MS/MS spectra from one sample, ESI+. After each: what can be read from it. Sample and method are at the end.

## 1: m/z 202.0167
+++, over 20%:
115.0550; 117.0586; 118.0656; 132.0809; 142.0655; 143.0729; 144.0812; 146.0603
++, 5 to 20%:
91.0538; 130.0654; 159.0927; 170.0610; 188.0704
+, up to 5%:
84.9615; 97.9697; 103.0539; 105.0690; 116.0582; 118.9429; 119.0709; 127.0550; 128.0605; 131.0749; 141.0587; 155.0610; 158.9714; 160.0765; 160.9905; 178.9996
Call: Unknown. Elutes at 115 s.

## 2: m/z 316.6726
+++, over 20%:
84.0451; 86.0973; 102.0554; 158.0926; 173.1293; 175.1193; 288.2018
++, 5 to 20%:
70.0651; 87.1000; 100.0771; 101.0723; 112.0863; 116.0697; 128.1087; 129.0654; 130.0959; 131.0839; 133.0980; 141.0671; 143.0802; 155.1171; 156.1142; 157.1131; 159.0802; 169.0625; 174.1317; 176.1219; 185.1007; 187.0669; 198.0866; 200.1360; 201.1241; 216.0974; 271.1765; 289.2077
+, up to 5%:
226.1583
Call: Small ions: 102.0554 C4H8NO2+, 86.0973 C5H12N+, 84.0451 C4H6NO+, 70.0651 C4H8N+. Elutes at 135 s.

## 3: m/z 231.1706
+++, over 20%:
86.0970 [C5H12N+]; 116.0715 [C5H10NO2+]
++, 5 to 20%:
70.0648 [C4H8N+]; 72.0812 [C4H10N+]; 84.0437 [C4H6NO+]; 84.0831; 87.1023; 129.1023 [C6H13N2O+]; 130.0874 [C6H12NO2+]
+, up to 5%:
69.0705 [C5H9+]; 84.9598; 118.0872 [C5H12NO2+]; 120.0815; 136.0756 [C8H10NO+ (loss of C3H13NO2)]; 141.0667; 187.1439 [C9H19N2O2+ (loss of C2H4O)]
Call: Tentatively H-Ile-Val-OH, CCC(C)C(N)C(=O)NC(C(=O)O)C(C)C or a related isomer (C11H22N2O3, [M+H]+). Likely class: Carboxylic acids and derivatives. Elutes at 140 s.
Chance of each structure for C11H22N2O3 [M+H]+: H-Ile-Val-OH, CCC(C)C(N)C(=O)NC(C(=O)O)C(C)C: 0.11; Leucylvaline, CC(C)CC(N)C(=O)NC(C(=O)O)C(C)C: 0.09; other: 0.80

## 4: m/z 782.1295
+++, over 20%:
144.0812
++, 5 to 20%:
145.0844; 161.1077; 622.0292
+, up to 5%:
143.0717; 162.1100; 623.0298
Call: Small ions: 161.1077 C10H13N2+, 144.0812 C10H10N+. Elutes at 140 s.

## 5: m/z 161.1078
+++, over 20%:
115.0545 [C9H7+ (loss of CH6N2)]; 117.0689; 143.0733 [C10H9N+•]; 144.0810 [C10H10N+ (loss of NH3)]
++, 5 to 20%:
91.0545 [C7H7+ (loss of C3H6N2)]; 103.0546 [C8H7+ (loss of C2H6N2)]; 127.0548; 145.0841; 155.0610
+, up to 5%:
116.0585; 118.0693; 128.0516; 129.0575; 132.0807; 142.0652; 146.0633
Call: [M+H]+ of C10H12N2, probably Tryptamine, NCCc1c[nH]c2ccccc12. Likely class: Indoles and derivatives. Elutes at 143 s.
Chance of each structure for C10H12N2 [M+H]+: Tryptamine, NCCc1c[nH]c2ccccc12: 0.83; other: 0.17

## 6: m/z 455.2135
+++, over 20%:
116.0718 [C5H10NO2+]; 195.0769 [C9H11N2O3+]; 223.0716 [C10H11N2O4+]
++, 5 to 20%:
86.0969 [C5H12N+]; 110.0717 [C5H8N3+]; 129.1049; 136.0758 [C8H10NO+]; 155.0813 [C7H11N2O2+]; 166.0559; 187.1085 [C8H15N2O3+]; 196.0795; 213.0885; 224.0756; 294.1504 [C19H20NO2+]; 322.1379; 453.1753
+, up to 5%:
70.0645 [C4H8N+]; 120.0789; 127.0865 [C6H11N2O+]; 128.0736; 130.0859 [C6H12NO2+]; 132.0645; 141.1076; 157.0984; 161.0682 [C4H9N4O3+]; 171.0807; 173.0865; 173.1283; 177.1039; 181.0635; 183.1120; 189.0869 [C7H13N2O4+]; 197.1316; 203.0990; 209.1255 [C6H17N4O4+]; 245.1192
Call: Best ion formula, uncertain: C20H31N4O8+. This spectrum alone may not be enough to confirm it. Elutes at 150 s.

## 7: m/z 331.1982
+++, over 20%:
72.0816 [C4H10N+]; 127.0868 [C6H11N2O+]; 152.0706 [C8H10NO2+]; 169.0971 [C8H13N2O2+]; 173.0920 [C7H13N2O3+]; 186.1242 [C8H16N3O2+]; 198.0769 [C9H12NO4+]; 215.1035 [C9H15N2O4+]; 232.1293 [C9H18N3O4+ (loss of C5H9NO)]
++, 5 to 20%:
84.0812 [C5H10N+]; 86.0970 [C5H12N+]; 87.0564 [C3H7N2O+]; 99.0928 [C5H11N2+]; 110.0238 [C5H4NO2+]; 110.0715 [C5H8N3+]; 118.0872 [C5H12NO2+]; 124.0757 [C7H10NO+]; 141.1022 [C7H13N2O+]; 153.0751; 155.0815 [C7H11N2O2+]; 180.0650 [C9H10NO3+]; 197.0934 [C9H13N2O3+]; 199.0800; 214.1186 [C9H16N3O3+]; 268.1660 [C13H22N3O3+ (loss of CH5NO2)]
+, up to 5%:
70.0669; 84.0435; 98.0245; 116.0701; 129.1035 [C6H13N2O+]; 170.1004; 174.0960; 216.1071; 227.1358; 251.1388; 269.1500 [C13H21N2O4+ (loss of CH6N2O)]
Call: Tentatively Val-Asn-Val, CC(C)C(N)C(=O)NC(CC(N)=O)C(=O)NC(C(=O)O)C(C)C or a related isomer (C14H26N4O5, [M+H]+). Likely class: Polypeptides. Elutes at 153 s.
Chance of each structure for C14H26N4O5 [M+H]+: Val-Asn-Val, CC(C)C(N)C(=O)NC(CC(N)=O)C(=O)NC(C(=O)O)C(C)C: 0.27; other: 0.73

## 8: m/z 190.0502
+++, over 20%:
116.0503 [C8H6N+ (loss of C2H2O3)]; 144.0449 [C9H6NO+ (loss of CH2O2)]; 162.0555 [C9H8NO2+ (loss of CO)]
+, up to 5%:
84.9602; 89.0395 [C7H5+]; 107.0503; 117.0538; 145.0507; 146.0608
Call: [M+H]+ of C10H7NO3, probably Kynurenic acid, O=C(O)c1cc(=O)c2ccccc2[nH]1. Likely class: Quinolines and derivatives. Elutes at 155 s.
Chance of each structure for C10H7NO3 [M+H]+: Kynurenic acid, O=C(O)c1cc(=O)c2ccccc2[nH]1: 0.78; 8-hydroxy-2-quinolinecarboxylic acid, O=C(O)c1ccc2cccc(O)c2n1: 0.05; other: 0.17

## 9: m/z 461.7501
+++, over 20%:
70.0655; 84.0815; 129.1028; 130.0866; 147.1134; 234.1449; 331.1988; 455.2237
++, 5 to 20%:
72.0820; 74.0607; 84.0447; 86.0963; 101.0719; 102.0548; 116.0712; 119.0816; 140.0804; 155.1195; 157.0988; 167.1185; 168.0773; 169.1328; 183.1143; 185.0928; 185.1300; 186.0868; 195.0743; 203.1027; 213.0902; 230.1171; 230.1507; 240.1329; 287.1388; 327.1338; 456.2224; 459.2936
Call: Small ions: 167.1185 C9H15N2O+, 147.1134 C6H15N2O2+, 130.0866 C6H12NO2+, 129.1028 C6H13N2O+, 119.0816 C4H11N2O2+, 116.0712 C5H10NO2+, 102.0548 C4H8NO2+, 101.0719 C4H9N2O+, 86.0963 C5H12N+, 84.0815 C5H10N+, 84.0447 C4H6NO+, 74.0607 C3H8NO+, 70.0655 C4H8N+. Elutes at 156 s.

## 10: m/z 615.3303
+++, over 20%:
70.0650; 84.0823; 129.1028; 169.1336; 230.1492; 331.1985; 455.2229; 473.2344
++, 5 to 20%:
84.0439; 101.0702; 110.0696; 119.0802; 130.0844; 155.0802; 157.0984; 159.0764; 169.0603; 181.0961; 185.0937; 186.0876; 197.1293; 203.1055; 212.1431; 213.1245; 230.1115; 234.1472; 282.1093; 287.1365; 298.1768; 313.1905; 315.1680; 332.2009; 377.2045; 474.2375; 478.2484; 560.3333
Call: Small ions: 159.0764 C6H11N2O3+, 129.1028 C6H13N2O+, 84.0439 C4H6NO+, 70.0650 C4H8N+. Elutes at 156 s.

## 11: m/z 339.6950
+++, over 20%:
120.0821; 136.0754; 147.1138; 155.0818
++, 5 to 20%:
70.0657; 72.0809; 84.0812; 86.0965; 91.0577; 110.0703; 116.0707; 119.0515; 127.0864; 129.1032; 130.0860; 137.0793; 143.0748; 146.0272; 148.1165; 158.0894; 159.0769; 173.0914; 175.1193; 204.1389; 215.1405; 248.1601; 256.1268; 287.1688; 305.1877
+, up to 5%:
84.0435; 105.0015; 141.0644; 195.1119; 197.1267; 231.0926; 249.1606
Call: Small ions: 129.1032 C6H13N2O+, 116.0707 C5H10NO2+, 86.0965 C5H12N+, 84.0812 C5H10N+, 72.0809 C4H10N+, 70.0657 C4H8N+. Elutes at 156 s.

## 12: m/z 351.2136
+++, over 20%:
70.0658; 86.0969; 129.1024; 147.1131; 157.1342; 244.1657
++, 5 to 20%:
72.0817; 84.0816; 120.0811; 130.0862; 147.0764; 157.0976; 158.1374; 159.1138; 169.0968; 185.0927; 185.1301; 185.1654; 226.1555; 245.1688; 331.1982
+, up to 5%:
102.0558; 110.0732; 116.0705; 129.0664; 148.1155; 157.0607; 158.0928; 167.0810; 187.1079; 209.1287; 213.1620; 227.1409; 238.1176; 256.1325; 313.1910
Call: Small ions: 157.1342 C8H17N2O+, 157.0976 C7H13N2O2+, 147.1131 C6H15N2O2+, 147.0764 C5H11N2O3+, 129.1024 C6H13N2O+, 120.0811 C8H10N+, 86.0969 C5H12N+, 84.0816 C5H10N+, 70.0658 C4H8N+. Elutes at 157 s.

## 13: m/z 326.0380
+++, over 20%:
84.0811; 86.0977; 110.0728; 120.0813 [C8H10N+]; 129.1024; 136.0769 [C8H10NO+]; 147.1124; 175.1191; 233.0362 [C9H7N5OS+•]; 246.0445 [C10H8N5OS+ (loss of CH4O2S)]; 260.0229; 261.0310 [C10H7N5O2S+•]; 279.9967 [C9H6N5O2S2+ (loss of C2H6O)]; 281.0015; 295.0195 [C10H9N5O2S2+•]; 308.0267 [C11H10N5O2S2+ (loss of H2O)]; 326.0366 [C11H12N5O3S2+ precursor]
++, 5 to 20%:
70.0654 [C4H8N+]; 84.0447 [C4H6NO+]; 103.0554 [C8H7+]; 113.0686; 116.0703; 130.0865; 166.0873 [C9H12NO2+]; 169.0621 [C7H9N2O3+]; 173.1293; 232.0317; 234.0406; 234.9706; 247.0576; 252.0005 [C8H6N5OS2+ (loss of C3H6O2)]; 262.0416; 264.0054; 265.0039; 266.0117; 279.0206
Call: [M+H]+ of C11H11N5O3S2, probably Urothion, CSc1c(C(O)CO)sc2nc3nc(N)[nH]c(=O)c3nc12. Elutes at 158 s.
Chance of each structure for C11H11N5O3S2 [M+H]+: Urothion, CSc1c(C(O)CO)sc2nc3nc(N)[nH]c(=O)c3nc12: 0.73; other: 0.27

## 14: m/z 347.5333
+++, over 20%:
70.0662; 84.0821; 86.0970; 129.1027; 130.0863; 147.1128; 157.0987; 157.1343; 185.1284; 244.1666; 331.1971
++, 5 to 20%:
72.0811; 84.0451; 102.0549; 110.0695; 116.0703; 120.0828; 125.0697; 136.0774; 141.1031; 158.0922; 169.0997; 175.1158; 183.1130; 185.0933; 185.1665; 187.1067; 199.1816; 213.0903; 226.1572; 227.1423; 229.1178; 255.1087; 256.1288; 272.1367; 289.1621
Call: Small ions: 147.1128 C6H15N2O2+, 141.1031 C7H13N2O+, 129.1027 C6H13N2O+, 116.0703 C5H10NO2+, 102.0549 C4H8NO2+, 86.0970 C5H12N+, 84.0451 C4H6NO+, 72.0811 C4H10N+. Elutes at 158 s.

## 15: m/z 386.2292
+++, over 20%:
110.0718 [C5H8N3+]; 156.0774 [C6H10N3O2+]; 340.2242 [C17H30N3O4+ (loss of CH2O2)]; 386.2293 [C18H32N3O6+ precursor]
++, 5 to 20%:
70.0651 [C4H8N+]; 86.0965 [C5H12N+]; 95.0601 [C5H7N2+]; 111.0736; 112.0866 [C5H10N3+]; 116.0696; 120.0817 [C8H10N+]; 127.0881; 129.1017 [C6H13N2O+]; 130.0870 [C6H12NO2+]; 147.1118; 173.0919 [C7H13N2O3+]; 192.0695; 199.1449 [C10H19N2O2+]; 229.1567; 338.2090 [C17H28N3O4+ (loss of CH4O2)]; 339.2158; 341.2180; 342.2358; 384.2085
+, up to 5%:
72.0819; 111.0565; 115.0869 [C5H11N2O+]; 136.0741; 143.1166; 157.0801; 157.1011 [C12H13+]; 171.1490 [C9H19N2O+]; 187.1105; 215.1016; 215.1390 [C10H19N2O3+]; 312.1878
Call: Best ion formula, uncertain: C18H32N3O6+. Elutes at 161 s.

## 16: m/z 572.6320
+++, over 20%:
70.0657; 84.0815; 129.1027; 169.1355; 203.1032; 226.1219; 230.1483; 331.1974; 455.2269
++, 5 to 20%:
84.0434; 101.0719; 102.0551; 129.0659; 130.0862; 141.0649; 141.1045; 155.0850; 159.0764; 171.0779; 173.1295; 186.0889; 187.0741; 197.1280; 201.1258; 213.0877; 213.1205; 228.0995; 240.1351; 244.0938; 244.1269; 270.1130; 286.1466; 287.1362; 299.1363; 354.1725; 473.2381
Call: Small ions: 159.0764 C6H11N2O3+, 129.1027 C6H13N2O+, 129.0659 C5H9N2O2+, 102.0551 C4H8NO2+, 101.0719 C4H9N2O+, 84.0815 C5H10N+, 70.0657 C4H8N+. Elutes at 163 s.

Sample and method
Organism: Acinonyx jubatus
Mass spectrometer: maXis
Study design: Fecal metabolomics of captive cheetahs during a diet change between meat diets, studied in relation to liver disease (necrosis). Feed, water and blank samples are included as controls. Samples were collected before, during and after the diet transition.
Material: feces
Time: DAY 18
Health: healthy
Method: C18 positive ESI maXis
Dataset: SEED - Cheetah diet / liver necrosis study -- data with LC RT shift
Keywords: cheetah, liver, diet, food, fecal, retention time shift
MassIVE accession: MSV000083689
